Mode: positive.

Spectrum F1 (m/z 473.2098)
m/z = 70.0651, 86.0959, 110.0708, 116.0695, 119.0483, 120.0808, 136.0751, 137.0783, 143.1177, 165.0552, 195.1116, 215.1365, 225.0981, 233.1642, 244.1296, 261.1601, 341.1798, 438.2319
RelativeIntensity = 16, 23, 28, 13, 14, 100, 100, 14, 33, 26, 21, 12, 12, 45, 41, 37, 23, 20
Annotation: Small ions: 120.0808 C8H10N+, 110.0708 C5H8N3+, 86.0959 C5H12N+, 70.0651 C4H8N+. Observed at 217 s.

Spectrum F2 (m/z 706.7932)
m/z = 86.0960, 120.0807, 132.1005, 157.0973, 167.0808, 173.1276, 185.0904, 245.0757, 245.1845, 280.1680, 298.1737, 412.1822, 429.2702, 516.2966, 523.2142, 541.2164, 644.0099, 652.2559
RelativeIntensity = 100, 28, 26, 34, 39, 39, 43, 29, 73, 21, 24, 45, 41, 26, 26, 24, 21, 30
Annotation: Small ions: 120.0807 C8H10N+, 86.0960 C5H12N+. Observed at 211 s.

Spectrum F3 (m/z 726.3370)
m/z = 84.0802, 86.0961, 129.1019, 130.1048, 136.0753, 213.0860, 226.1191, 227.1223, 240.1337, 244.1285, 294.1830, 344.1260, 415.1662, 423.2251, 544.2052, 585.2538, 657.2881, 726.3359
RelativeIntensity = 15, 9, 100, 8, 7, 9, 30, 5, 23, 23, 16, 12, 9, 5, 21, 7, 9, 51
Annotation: Small ions: 86.0961 C5H12N+, 84.0802 C5H10N+. Observed at 216 s.

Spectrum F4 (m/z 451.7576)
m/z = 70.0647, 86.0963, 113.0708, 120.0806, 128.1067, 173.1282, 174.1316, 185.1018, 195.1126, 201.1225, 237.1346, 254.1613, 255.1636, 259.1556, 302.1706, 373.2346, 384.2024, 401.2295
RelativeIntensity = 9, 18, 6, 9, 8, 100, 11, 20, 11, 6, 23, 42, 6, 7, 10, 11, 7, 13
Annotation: Small ions: 120.0806 C8H10N+, 113.0708 C5H9N2O+, 86.0963 C5H12N+, 70.0647 C4H8N+. Observed at 218 s.

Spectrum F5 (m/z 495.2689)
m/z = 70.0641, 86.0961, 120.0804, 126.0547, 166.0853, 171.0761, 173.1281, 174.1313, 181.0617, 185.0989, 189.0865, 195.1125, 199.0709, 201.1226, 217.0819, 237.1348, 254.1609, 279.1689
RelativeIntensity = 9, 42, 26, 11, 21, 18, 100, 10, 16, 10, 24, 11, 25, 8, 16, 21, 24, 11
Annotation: Small ions: 171.0761 C7H11N2O3+, 120.0804 C8H10N+, 86.0961 C5H12N+. Observed at 210 s.

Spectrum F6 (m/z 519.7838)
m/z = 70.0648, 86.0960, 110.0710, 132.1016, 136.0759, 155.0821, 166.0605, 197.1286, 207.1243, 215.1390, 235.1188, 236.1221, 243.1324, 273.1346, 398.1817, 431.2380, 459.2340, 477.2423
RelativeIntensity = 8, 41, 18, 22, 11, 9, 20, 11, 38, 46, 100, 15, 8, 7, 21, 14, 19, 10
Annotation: Small ions: 136.0759 C8H10NO+, 110.0710 C5H8N3+, 86.0960 C5H12N+, 70.0648 C4H8N+. Observed at 231 s.

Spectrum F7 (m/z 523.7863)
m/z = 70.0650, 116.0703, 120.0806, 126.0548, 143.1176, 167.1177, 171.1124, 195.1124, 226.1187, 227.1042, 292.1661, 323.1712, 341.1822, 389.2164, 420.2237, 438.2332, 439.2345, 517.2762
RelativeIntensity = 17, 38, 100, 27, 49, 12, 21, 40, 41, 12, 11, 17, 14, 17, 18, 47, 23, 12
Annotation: Small ions: 120.0806 C8H10N+, 116.0703 C5H10NO2+, 70.0650 C4H8N+. Observed at 222 s.

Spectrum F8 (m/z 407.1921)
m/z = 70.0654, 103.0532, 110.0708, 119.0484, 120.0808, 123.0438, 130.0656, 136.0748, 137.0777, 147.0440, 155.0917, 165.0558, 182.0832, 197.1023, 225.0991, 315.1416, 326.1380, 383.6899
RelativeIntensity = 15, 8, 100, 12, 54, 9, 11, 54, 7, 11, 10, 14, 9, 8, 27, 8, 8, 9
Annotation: Small ions: 130.0656 C9H8N+, 120.0808 C8H10N+, 110.0708 C5H8N3+, 70.0654 C4H8N+. Observed at 213 s.

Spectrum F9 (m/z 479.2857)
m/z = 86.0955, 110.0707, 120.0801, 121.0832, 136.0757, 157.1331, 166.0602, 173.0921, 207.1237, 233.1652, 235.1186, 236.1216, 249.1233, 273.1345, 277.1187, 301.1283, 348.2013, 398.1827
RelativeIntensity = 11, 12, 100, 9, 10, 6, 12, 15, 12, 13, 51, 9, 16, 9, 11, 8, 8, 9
assignment = C5H12N+, C5H8N3+, C8H10N+, -, C8H10NO+, C8H17N2O+, C7H8N3O2+, C7H13N2O3+, -, C14H21N2O+, -, -, C13H17N2O3+, -, C14H17N2O4+, -, -, -
Annotation: Ion C24H39N4O6+, likely [M+H]+ of C24H38N4O6; structure open. Likely class: Polypeptides. A better scan would help confirm this. Observed at 214 s.

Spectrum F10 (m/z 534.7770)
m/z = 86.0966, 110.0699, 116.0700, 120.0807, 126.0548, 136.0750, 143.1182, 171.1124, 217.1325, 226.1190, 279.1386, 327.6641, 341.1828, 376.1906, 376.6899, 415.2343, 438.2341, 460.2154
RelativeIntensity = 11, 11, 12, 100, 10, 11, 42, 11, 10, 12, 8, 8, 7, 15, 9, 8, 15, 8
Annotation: Small ions: 143.1182 C7H15N2O+, 120.0807 C8H10N+, 116.0700 C5H10NO2+, 86.0966 C5H12N+. Observed at 224 s.

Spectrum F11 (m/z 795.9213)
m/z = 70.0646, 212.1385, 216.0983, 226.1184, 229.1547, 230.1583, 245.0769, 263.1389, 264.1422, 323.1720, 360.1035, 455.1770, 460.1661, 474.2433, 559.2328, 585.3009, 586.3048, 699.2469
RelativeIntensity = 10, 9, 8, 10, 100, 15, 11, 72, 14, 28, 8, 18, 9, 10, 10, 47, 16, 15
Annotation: Small ions: 70.0646 C4H8N+. Observed at 232 s.

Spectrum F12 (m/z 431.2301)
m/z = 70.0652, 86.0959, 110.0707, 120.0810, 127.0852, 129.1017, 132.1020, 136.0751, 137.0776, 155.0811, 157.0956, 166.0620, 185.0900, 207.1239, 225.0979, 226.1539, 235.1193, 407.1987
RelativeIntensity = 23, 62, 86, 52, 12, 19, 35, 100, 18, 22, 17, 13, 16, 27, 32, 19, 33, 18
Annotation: Small ions: 120.0810 C8H10N+, 110.0707 C5H8N3+, 86.0959 C5H12N+, 70.0652 C4H8N+. Formula candidates: C19H33N6NaO2P+ (96% of fragment height). Observed at 229 s.

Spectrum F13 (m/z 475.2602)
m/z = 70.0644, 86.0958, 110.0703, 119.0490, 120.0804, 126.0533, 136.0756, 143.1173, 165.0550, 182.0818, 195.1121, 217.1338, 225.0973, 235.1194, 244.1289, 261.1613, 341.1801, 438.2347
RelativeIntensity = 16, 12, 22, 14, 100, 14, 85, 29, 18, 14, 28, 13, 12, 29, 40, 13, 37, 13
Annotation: Small ions: 120.0804 C8H10N+, 86.0958 C5H12N+, 70.0644 C4H8N+. Observed at 216 s.

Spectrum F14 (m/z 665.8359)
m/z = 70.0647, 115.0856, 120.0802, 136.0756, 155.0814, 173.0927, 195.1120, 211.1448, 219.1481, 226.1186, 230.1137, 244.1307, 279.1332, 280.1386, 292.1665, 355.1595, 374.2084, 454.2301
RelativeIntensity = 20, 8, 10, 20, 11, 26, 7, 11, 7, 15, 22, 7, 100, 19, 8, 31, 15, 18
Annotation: Small ions: 120.0802 C8H10N+, 70.0647 C4H8N+. Observed at 215 s.

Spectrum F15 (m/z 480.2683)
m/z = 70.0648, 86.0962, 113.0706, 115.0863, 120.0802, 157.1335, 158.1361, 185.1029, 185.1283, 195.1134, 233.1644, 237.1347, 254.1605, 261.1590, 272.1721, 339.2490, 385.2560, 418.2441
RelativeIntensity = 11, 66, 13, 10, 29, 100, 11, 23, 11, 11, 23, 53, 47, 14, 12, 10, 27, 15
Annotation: Mass differences fit C2H8NO4P to 339.2490. Small ions: 120.0802 C8H10N+, 115.0863 C5H11N2O+, 113.0706 C5H9N2O+, 86.0962 C5H12N+, 70.0648 C4H8N+. Observed at 212 s.

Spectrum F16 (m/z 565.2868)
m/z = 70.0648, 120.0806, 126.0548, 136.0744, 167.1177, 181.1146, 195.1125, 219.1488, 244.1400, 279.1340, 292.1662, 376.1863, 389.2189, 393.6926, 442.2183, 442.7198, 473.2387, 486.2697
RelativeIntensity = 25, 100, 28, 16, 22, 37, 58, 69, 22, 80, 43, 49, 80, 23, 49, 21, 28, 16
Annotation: Small ions: 120.0806 C8H10N+, 70.0648 C4H8N+. Observed at 219 s.

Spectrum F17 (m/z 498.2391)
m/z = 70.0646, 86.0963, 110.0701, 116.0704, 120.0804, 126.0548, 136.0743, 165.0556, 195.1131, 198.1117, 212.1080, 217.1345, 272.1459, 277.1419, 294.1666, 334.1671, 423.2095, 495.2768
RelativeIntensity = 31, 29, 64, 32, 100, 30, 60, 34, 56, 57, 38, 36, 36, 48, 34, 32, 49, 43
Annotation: Small ions: 120.0804 C8H10N+, 116.0704 C5H10NO2+, 86.0963 C5H12N+, 70.0646 C4H8N+. Observed at 212 s.

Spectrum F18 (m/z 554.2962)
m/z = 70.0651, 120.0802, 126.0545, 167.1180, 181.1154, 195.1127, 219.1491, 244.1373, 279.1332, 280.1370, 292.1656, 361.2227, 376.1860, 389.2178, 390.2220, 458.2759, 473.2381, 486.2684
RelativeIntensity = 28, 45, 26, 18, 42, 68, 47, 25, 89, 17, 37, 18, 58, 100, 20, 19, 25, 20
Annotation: Small ions: 120.0802 C8H10N+, 70.0651 C4H8N+. Observed at 219 s.

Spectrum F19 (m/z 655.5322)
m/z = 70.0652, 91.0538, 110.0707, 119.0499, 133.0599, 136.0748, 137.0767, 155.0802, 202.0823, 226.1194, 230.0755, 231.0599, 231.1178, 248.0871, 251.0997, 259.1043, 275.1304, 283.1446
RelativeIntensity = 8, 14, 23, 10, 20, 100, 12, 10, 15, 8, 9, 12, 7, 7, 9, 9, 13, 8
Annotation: Small ions: 110.0707 C5H8N3+, 91.0538 C7H7+, 70.0652 C4H8N+. Observed at 236 s.

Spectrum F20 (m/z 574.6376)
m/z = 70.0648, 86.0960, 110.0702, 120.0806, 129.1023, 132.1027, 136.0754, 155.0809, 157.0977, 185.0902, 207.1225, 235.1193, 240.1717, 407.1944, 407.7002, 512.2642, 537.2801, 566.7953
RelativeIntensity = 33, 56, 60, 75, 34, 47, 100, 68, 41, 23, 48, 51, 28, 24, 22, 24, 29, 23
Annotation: Small ions: 132.1027 C6H14NO2+, 120.0806 C8H10N+, 86.0960 C5H12N+, 70.0648 C4H8N+. Observed at 230 s.

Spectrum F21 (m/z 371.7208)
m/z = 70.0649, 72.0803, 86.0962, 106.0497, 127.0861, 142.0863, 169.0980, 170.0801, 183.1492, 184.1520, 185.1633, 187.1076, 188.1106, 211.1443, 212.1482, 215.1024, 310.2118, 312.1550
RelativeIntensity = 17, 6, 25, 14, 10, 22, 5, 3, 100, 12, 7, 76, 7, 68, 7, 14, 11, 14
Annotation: Small ions: 106.0497 C3H8NO3+, 86.0962 C5H12N+, 72.0803 C4H10N+, 70.0649 C4H8N+. Observed at 222 s.

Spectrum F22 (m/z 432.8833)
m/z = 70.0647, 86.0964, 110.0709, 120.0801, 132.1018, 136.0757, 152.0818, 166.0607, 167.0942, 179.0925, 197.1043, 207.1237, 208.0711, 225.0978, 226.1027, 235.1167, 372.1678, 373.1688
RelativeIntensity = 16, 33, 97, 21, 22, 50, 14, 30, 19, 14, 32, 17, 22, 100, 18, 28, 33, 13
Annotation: Small ions: 120.0801 C8H10N+, 110.0709 C5H8N3+, 86.0964 C5H12N+, 70.0647 C4H8N+. Observed at 226 s.

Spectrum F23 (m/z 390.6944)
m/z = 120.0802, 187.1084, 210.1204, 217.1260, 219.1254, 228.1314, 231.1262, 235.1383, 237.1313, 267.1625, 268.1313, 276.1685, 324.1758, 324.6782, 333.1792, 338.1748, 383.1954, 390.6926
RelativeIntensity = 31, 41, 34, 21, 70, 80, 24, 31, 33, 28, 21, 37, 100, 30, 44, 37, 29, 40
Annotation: Small ions: 120.0802 C8H10N+. Observed at 222 s.

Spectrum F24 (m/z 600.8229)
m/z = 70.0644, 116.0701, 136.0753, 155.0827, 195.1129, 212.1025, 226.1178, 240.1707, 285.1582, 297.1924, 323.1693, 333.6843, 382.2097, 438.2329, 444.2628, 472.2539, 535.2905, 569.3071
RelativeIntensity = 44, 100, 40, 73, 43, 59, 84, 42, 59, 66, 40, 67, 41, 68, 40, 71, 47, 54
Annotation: Small ions: 116.0701 C5H10NO2+, 70.0644 C4H8N+. Observed at 227 s.

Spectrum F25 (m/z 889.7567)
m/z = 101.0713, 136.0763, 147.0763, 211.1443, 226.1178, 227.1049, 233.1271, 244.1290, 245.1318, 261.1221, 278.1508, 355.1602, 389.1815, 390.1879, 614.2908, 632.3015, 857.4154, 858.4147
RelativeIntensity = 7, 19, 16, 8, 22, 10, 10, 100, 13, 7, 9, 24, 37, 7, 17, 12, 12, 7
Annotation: Small ions: 147.0763 C5H11N2O3+, 136.0763 C8H10NO+, 101.0713 C4H9N2O+. Observed at 234 s.

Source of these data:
Organism or sample type: Homo sapiens
Acquired on: maXis
Material: saliva
Time: time point 7
Extract: methanol
Dataset: SEED - Saliva Metabolomics
Accession: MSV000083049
